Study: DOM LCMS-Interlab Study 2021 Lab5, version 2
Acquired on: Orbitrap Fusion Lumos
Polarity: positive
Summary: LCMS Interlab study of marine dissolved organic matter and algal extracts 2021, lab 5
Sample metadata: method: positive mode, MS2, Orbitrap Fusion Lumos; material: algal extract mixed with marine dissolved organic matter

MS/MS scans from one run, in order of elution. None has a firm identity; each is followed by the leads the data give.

{"spectrumId": "S1", "z": "1+", "rtSec": 628, "pepmass": 343.2481, "mzs": [81.070, 93.070, 95.085, 97.064, 107.085, 109.101, 119.085, 121.101, 133.101, 151.111, 159.117, 243.174, 251.200, 261.184, 269.153, 275.200, 279.195, 283.169, 297.206, 311.163, 311.201, 325.216], "intensities": [0.64, 0.42, 0.77, 0.36, 0.45, 0.58, 0.42, 0.43, 0.36, 0.33, 0.38, 0.37, 0.39, 0.90, 0.52, 0.38, 1.00, 0.53, 0.85, 0.65, 0.48, 0.39], "ion": ["C6H9+", "C7H9+", "C7H11+", "C6H9O+", "C8H11+", "C8H13+", "C9H11+", "C9H13+", "C10H13+", "C10H15O+ (C9H20O4 lost)", "C12H15+ (C7H20O5 lost)", "C17H23O+ (C2H12O4 lost)", "C16H27O2+ (C3H8O3 lost)", "C17H25O2+ (C2H10O3 lost)", "", "C18H27O2+ (CH8O3 lost)", "C17H27O3+ (C2H8O2 lost)", "", "C17H29O4+ (C2H6O lost)", "", "", ""]}
Interpretation: Ion C19H35O5+, likely [M+H]+ of C19H34O5; structure open. Estimated probability 0.88.

{"spectrumId": "S2", "z": "1+", "rtSec": 628, "pepmass": 374.2903, "mzs": [69.070, 83.085, 95.085, 97.101, 101.059, 111.044, 111.080, 115.075, 125.096, 129.054, 129.091, 139.112, 143.070, 143.106, 157.122, 161.081, 171.138, 221.153, 235.169, 263.164, 327.216, 345.227], "intensities": [0.41, 0.26, 0.23, 0.27, 0.21, 0.44, 0.29, 0.46, 0.26, 0.27, 1.00, 0.21, 0.27, 0.56, 0.28, 0.40, 0.24, 0.28, 0.54, 0.23, 0.38, 0.41], "ion": ["C5H9+", "C6H11+", "C7H11+", "C7H13+", "C5H9O2+", "C6H7O2+", "C7H11O+", "C6H11O2+", "C8H13O+", "C6H9O3+", "C7H13O2+", "C9H15O+", "C7H11O3+", "C8H15O2+", "C9H17O2+", "C7H13O4+", "C10H19O2+", "", "", "", "", ""]}
Interpretation: Best ion formula, uncertain: C20H40NO5+. Estimated probability 0.58.

{"spectrumId": "S3", "z": "1+", "rtSec": 629, "pepmass": 279.1956, "mzs": [67.054, 69.070, 79.054, 81.033, 81.070, 93.070, 95.085, 107.085, 109.101, 111.044, 119.085, 121.101, 123.117, 131.085, 135.117, 149.023, 149.132, 157.101, 236.119, 247.206, 251.143, 279.195], "intensities": [0.46, 0.14, 0.09, 0.34, 0.54, 0.16, 0.52, 0.16, 0.31, 0.10, 0.09, 0.17, 0.23, 0.09, 0.12, 0.12, 0.10, 0.14, 0.11, 0.09, 1.00, 0.24], "ion": ["C5H7+", "C5H9+", "C6H7+", "C5H5O+ (C12H22O2 lost)", "C6H9+ (C11H18O3 lost)", "C7H9+ (C10H18O3 lost)", "C7H11+ (C10H16O3 lost)", "C8H11+ (C9H16O3 lost)", "C8H13+ (C9H14O3 lost)", "C6H7O2+ (C11H20O lost)", "C9H11+ (C8H16O3 lost)", "C9H13+ (C8H14O3 lost)", "C9H15+ (C8H12O3 lost)", "C10H11+ (C7H16O3 lost)", "C10H15+ (C7H12O3 lost)", "", "C11H17+ (C6H10O3 lost)", "", "", "", "", "C17H27O3+ precursor"]}
Interpretation: Ion formula C17H27O3+; adduct and structure open. Estimated probability 0.99.

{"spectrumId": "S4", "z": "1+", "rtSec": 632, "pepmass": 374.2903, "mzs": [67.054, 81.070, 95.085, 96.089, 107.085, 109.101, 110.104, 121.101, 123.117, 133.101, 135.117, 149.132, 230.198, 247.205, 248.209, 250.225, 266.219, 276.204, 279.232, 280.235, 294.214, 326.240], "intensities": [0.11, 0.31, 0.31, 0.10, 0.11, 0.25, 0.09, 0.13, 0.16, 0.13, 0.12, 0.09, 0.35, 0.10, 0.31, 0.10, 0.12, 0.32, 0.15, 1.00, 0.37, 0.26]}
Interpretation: Ion C20H40NO5+, likely [M+NH4]+ of C20H36O5; structure open. Much of the strong signal is not assigned to this ion.

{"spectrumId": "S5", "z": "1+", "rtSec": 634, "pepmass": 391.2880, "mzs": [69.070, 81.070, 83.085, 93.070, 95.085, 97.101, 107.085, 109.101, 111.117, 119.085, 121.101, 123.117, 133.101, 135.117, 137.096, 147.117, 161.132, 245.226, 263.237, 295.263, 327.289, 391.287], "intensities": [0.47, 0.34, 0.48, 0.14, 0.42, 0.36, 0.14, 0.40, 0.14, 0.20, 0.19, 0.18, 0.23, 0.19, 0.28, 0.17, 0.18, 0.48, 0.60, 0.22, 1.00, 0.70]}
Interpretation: Ion C20H40NO6+, likely [M+NH4]+ of C20H36O6; structure open. What was isolated is the M+1 isotope of that ion. Estimated probability 0.74.

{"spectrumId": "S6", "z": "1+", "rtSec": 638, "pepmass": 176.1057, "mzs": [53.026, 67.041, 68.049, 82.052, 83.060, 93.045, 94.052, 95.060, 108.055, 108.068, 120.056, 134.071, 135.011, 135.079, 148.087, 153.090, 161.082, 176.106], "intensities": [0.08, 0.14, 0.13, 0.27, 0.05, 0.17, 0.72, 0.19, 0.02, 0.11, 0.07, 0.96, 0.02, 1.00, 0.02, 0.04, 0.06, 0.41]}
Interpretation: Small ions: 161.082 C8H9N4+, 134.071 C7H8N3+, 120.056 C6H6N3+, 68.049 C4H6N+. Formula: undetermined. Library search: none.

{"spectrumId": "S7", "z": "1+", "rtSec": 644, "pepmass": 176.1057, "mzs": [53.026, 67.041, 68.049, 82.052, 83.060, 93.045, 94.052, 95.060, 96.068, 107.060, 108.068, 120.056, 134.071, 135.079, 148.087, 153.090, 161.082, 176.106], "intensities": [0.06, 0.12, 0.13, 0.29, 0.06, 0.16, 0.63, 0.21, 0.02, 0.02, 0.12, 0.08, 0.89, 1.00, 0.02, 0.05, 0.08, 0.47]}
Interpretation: Small ions: 161.082 C8H9N4+, 134.071 C7H8N3+, 120.056 C6H6N3+, 68.049 C4H6N+. Formula: undetermined. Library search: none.

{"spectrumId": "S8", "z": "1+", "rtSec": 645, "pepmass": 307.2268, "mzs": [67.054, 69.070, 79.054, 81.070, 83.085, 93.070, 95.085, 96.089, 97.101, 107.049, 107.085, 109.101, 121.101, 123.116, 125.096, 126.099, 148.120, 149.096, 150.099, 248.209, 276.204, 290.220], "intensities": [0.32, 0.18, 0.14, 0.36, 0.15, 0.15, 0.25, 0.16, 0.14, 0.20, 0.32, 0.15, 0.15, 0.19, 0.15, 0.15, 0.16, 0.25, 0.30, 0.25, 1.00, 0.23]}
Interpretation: Ion formula C19H31O3+; adduct and structure open. Much of the strong signal is not assigned to this ion.

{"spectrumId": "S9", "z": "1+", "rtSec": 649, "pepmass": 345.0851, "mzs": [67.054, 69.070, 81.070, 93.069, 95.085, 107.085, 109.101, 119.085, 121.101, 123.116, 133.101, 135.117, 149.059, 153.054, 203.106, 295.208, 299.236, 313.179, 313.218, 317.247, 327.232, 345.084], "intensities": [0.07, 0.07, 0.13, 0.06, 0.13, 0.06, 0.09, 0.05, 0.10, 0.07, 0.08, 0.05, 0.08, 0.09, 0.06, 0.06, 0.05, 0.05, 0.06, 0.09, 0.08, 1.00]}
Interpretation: Small ions: 153.054 C8H9O3+, 135.117 C10H15+, 133.101 C10H13+, 123.116 C9H15+, 121.101 C9H13+, 119.085 C9H11+, 109.101 C8H13+, 107.085 C8H11+, 95.085 C7H11+, 93.069 C7H9+, 81.070 C6H9+, 69.070 C5H9+, 67.054 C5H7+. Candidate ion formulas, none certain: C14H18ClN2O6+ (score 0.19, explains 76%). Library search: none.

{"spectrumId": "S10", "z": "1+", "rtSec": 651, "pepmass": 357.2636, "mzs": [67.054, 69.070, 81.070, 83.085, 93.070, 95.085, 97.101, 105.070, 107.085, 109.101, 119.085, 121.101, 123.117, 131.086, 133.101, 135.117, 187.112, 265.252, 275.201, 311.222, 325.180, 325.216], "intensities": [0.37, 0.56, 0.59, 0.73, 0.36, 1.00, 0.28, 0.28, 0.39, 0.64, 0.29, 0.58, 0.33, 0.32, 0.41, 0.53, 0.29, 0.29, 0.43, 0.31, 0.34, 0.71], "ion": ["C5H7+", "C5H9+", "C6H9+", "C6H11+", "C7H9+", "C7H11+", "C7H13+", "C8H9+", "C8H11+", "C8H13+", "C9H11+", "C9H13+", "C9H15+", "C10H11+", "C10H13+", "C10H15+", "C13H15O+ (C7H22O4 lost)", "C18H33O+ (C2H4O4 lost)", "C18H27O2+ (C2H10O3 lost)", "C18H31O4+ (C2H6O lost)", "", ""]}
Interpretation: Ion C20H37O5+, likely [M+H]+ of C20H36O5; structure open. Estimated probability 0.86.

{"spectrumId": "S11", "z": "1+", "rtSec": 652, "pepmass": 337.2374, "mzs": [67.054, 69.070, 81.070, 83.085, 89.060, 93.070, 95.085, 107.085, 109.101, 121.101, 123.117, 133.101, 135.117, 137.059, 149.132, 193.122, 221.153, 287.237, 305.211, 305.247, 319.263, 337.237], "intensities": [0.18, 0.17, 0.39, 0.16, 0.16, 0.24, 0.38, 0.25, 0.24, 0.41, 0.19, 0.19, 0.35, 0.17, 0.21, 0.15, 0.54, 0.20, 0.52, 1.00, 0.14, 0.23], "ion": ["C5H7+", "C5H9+", "C6H9+", "C6H11+", "", "C7H9+", "C7H11+", "C8H11+", "C8H13+", "C9H13+", "C9H15+", "C10H13+", "C10H15+", "C8H9O2+", "C11H17+ (C9H16O4 lost)", "C12H17O2+ (C8H16O2 lost)", "C14H21O2+ (C6H12O2 lost)", "", "C19H29O3+ (CH4O lost)", "", "", "C20H33O4+ precursor"]}
Interpretation: Ion C20H33O4+, likely [M+H]+ of C20H32O4; structure open. Estimated probability 0.75.

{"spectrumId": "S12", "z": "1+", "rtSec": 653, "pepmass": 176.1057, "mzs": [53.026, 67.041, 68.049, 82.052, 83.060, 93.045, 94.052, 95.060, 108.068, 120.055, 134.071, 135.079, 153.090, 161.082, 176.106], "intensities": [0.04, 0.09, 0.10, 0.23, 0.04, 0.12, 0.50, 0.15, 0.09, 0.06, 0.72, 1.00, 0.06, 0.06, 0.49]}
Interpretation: Small ions: 161.082 C8H9N4+, 134.071 C7H8N3+, 120.055 C6H6N3+, 68.049 C4H6N+. Formula: undetermined. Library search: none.

{"spectrumId": "S13", "z": "1+", "rtSec": 655, "pepmass": 309.2425, "mzs": [67.054, 69.070, 71.085, 79.054, 81.070, 83.085, 93.070, 95.049, 95.085, 99.080, 107.085, 109.101, 119.085, 121.101, 133.101, 135.117, 147.117, 151.112, 161.132, 179.143, 277.216, 309.242], "intensities": [0.30, 0.23, 0.49, 0.20, 0.37, 0.16, 0.39, 0.15, 0.32, 0.36, 0.29, 0.24, 0.17, 0.23, 0.19, 0.18, 0.17, 0.38, 0.18, 0.25, 1.00, 0.16], "ion": ["C5H7+", "C5H9+", "C5H11+", "C6H7+", "C6H9+", "C6H11+", "C7H9+", "C6H7O+", "C7H11+", "C6H11O+", "C8H11+", "C8H13+", "C9H11+ (C10H22O3 lost)", "C9H13+ (C10H20O3 lost)", "C10H13+ (C9H20O3 lost)", "C10H15+ (C9H18O3 lost)", "C11H15+ (C8H18O3 lost)", "C10H15O+ (C9H18O2 lost)", "C12H17+ (C7H16O3 lost)", "C12H19O+ (C7H14O2 lost)", "C18H29O2+ (CH4O lost)", "C19H33O3+ precursor"]}
Interpretation: Probably FA 18:3;O methyl ester, C19H32O3, as [M+H]+. Estimated probability 0.74.

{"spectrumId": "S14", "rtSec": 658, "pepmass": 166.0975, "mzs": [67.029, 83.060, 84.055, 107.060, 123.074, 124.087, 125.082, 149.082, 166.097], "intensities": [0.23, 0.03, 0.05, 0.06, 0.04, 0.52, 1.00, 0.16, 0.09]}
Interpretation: Best ion formula, uncertain: C8H12N3O+. A better scan would help confirm this. Much of the strong signal is not assigned to this ion.

{"spectrumId": "S15", "z": "1+", "rtSec": 658, "pepmass": 309.2424, "mzs": [67.054, 69.070, 79.054, 81.033, 81.070, 82.073, 93.070, 94.073, 95.049, 95.085, 96.089, 97.101, 107.085, 108.089, 109.101, 125.096, 134.104, 151.111, 152.115, 232.214, 260.209, 278.220], "intensities": [0.17, 0.15, 0.11, 0.11, 0.20, 0.10, 0.18, 0.13, 0.16, 0.18, 0.11, 0.12, 0.20, 0.09, 0.13, 0.13, 0.10, 0.16, 0.18, 0.12, 0.10, 1.00], "ion": ["C5H7+", "C5H9+", "C6H7+", "C5H5O+", "C6H9+", "", "C7H9+", "", "C6H7O+", "C7H11+", "", "C7H13+", "C8H11+", "", "C8H13+", "C8H13O+ (C11H20O2 lost)", "", "C10H15O+ (C9H18O2 lost)", "", "", "", ""]}
Interpretation: Ion formula C19H33O3+; adduct and structure open. Estimated probability 0.99.
